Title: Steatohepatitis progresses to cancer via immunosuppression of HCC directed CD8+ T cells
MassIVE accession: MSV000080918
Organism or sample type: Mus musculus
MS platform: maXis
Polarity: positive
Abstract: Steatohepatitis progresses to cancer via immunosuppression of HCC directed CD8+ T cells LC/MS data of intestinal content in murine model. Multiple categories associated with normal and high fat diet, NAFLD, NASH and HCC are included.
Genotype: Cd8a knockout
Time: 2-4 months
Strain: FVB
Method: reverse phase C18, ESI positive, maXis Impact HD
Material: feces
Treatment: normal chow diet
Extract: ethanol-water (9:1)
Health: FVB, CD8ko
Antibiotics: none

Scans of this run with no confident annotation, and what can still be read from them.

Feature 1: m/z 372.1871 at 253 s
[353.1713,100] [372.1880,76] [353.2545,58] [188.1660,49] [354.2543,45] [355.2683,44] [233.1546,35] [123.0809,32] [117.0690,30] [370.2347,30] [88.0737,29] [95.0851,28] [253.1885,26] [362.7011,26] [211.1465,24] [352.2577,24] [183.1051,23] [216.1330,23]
Tentative composition C20H28NaO5+. What was isolated is the M+1 isotope of that ion.

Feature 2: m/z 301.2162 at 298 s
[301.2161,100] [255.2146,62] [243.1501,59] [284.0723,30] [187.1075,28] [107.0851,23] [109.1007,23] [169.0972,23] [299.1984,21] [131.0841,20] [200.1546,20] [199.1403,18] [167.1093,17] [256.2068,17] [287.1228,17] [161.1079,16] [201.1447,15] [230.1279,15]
No annotation.

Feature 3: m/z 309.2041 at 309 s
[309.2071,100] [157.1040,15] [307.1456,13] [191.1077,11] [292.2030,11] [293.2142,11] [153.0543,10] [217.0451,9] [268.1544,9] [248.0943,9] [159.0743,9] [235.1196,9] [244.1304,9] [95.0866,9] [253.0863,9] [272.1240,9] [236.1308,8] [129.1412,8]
Tentative composition C18H29O4+. A better scan would help confirm this.

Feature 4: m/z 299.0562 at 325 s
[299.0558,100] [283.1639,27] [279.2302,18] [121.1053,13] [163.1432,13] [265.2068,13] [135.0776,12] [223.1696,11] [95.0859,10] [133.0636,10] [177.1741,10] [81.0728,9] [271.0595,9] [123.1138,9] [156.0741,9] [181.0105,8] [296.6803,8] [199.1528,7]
Tentative composition C16H11O6+. A better scan would help confirm this.

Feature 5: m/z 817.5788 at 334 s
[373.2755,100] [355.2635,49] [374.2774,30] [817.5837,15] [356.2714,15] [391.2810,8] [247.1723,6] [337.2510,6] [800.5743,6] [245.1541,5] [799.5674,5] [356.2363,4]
Tentative composition C48H81O10+. Confidence 0.72.
Peaks:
- m/z 245.1541 C16H21O2+
- m/z 337.2510 C24H33O+
- m/z 355.2635 C24H35O2+
- m/z 373.2755 C24H37O3+
- m/z 799.5674 C48H79O9+
- m/z 817.5837 precursor
Possible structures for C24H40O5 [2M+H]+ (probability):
- cholic acid, CC(CCC(=O)O)C1CCC2C3C(O)CC4CC(O)CCC4(C)C3CC(O)C12C: 0.30
- none of these: 0.70

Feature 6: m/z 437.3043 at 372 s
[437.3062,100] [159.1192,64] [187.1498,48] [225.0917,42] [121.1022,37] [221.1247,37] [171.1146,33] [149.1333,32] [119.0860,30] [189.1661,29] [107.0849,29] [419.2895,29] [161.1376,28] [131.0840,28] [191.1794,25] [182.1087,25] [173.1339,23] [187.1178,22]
Tentative composition C29H41O3+. A better scan would help confirm this.

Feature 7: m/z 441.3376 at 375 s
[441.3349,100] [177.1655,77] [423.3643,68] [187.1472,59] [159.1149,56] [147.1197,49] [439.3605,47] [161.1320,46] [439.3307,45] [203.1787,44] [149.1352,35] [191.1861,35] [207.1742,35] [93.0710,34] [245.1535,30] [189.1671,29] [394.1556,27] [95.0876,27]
Ion formula C29H45O3+; adduct and structure open. Much of the strong signal is not assigned to this ion.

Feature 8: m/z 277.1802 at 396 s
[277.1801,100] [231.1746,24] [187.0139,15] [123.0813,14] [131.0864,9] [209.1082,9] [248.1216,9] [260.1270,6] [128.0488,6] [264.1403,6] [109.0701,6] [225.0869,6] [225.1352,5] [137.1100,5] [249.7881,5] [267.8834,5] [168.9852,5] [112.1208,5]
Ion formula C17H25O3+; adduct and structure open.

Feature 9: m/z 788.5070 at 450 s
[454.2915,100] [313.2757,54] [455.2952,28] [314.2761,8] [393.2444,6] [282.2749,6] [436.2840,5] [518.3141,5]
Tentative composition C41H75NO11P+. Confidence 0.60.
Peaks:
- m/z 313.2757 C19H37O3+
- m/z 393.2444 C26H33O3+
- m/z 436.2840 C21H43NO6P+
- m/z 454.2915 C21H45NO7P+
- m/z 518.3141 C22H49NO10P+

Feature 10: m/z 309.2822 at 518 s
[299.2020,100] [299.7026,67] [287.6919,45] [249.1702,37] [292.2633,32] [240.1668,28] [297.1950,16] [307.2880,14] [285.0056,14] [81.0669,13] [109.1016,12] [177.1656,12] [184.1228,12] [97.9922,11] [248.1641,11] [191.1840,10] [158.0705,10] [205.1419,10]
Tentative composition C20H37O2+. A better scan would help confirm this. Much of the strong signal is not assigned to this ion.

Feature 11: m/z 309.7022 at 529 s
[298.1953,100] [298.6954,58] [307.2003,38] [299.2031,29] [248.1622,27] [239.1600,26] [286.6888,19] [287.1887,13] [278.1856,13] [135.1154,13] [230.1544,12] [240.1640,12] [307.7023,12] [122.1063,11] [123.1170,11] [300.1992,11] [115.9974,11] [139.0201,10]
Not annotated.

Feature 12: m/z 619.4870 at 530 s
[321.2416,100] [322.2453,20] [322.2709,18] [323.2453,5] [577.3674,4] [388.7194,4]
Tentative composition C36H68NaO6+. This ion alone may not settle the call. Confidence 0.65.
Peaks:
- m/z 323.2453 C16H35O6+

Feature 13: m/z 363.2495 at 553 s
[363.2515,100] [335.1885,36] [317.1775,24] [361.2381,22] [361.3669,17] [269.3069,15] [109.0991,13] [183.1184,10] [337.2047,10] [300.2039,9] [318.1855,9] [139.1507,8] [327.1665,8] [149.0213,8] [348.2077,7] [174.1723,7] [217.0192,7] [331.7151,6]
Tentative composition C20H36NaO4+. A better scan would help confirm this.

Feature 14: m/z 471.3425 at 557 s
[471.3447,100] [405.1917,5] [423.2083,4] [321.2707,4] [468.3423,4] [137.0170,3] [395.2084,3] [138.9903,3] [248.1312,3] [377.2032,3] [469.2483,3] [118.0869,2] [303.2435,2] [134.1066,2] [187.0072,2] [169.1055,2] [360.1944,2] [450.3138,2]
Low-mass fragments fit 118.0869 C5H12NO2+.

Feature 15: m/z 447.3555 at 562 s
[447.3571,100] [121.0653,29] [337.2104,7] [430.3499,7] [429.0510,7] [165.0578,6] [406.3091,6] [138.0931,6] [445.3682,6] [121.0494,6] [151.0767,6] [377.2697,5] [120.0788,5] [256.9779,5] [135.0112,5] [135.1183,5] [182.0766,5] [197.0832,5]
Low-mass fragments fit 135.1183 C10H15+.

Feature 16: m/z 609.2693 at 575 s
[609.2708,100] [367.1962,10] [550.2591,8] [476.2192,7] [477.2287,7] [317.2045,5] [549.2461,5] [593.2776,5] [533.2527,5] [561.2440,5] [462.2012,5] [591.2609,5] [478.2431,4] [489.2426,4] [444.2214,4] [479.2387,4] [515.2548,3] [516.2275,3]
Tentative composition C35H37N4O6+. Likely class: Tetrapyrroles and derivatives. A better scan would help confirm this. Confidence 0.90.
Peaks:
- m/z 317.2045 C22H25N2+
- m/z 367.1962 C17H27N4O5+
- m/z 515.2548 C31H35N2O5+
- m/z 516.2275 C33H30N3O3+
- m/z 549.2461 C33H33N4O4+
- m/z 591.2609 C35H35N4O5+
- m/z 609.2708 precursor

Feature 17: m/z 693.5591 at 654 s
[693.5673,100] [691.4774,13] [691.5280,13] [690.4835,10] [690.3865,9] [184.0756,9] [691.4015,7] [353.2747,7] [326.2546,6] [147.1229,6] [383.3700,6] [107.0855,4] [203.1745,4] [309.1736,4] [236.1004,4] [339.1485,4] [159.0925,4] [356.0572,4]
Low-mass fragments fit 147.1229 C5H15N4O+.

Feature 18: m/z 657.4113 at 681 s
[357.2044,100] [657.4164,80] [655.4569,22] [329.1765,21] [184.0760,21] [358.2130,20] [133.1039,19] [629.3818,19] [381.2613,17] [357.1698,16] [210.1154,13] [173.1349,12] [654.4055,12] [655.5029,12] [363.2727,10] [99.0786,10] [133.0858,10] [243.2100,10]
Neutral losses: C2H4 to 629.3818.

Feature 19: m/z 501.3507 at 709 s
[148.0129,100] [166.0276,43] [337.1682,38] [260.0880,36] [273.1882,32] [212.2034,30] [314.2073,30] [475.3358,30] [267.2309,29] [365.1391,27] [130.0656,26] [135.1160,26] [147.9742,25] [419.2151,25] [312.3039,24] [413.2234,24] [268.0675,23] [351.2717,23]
Tentative composition C29H50NaO5+. This ion alone may not settle the call.

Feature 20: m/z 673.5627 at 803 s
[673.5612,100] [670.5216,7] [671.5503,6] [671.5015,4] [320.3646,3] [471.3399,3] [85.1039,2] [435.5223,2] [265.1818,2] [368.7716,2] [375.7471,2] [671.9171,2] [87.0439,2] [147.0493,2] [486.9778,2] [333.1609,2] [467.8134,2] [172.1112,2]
Low-mass fragments fit 87.0439 C4H7O2+.

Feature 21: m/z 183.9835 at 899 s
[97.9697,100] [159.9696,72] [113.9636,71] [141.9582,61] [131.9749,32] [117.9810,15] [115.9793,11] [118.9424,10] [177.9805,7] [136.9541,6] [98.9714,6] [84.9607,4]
Likely inorganic or metal-containing ion. Confidence 0.80.
